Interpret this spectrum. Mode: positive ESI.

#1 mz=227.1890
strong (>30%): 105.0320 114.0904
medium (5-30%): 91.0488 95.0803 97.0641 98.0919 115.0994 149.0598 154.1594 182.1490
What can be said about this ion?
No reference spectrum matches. No formula scored well. Fragments with one fitting formula: 154.1594 C10H20N+. Retention time: 11.3 min.

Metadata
Organism or sample type: Streptomyces
Instrument: GCT
Material: bacterial culture isolated from marine sponge
Setting: marine sponge-associated
Dataset: Streptomyces from around Sabang island
Accession: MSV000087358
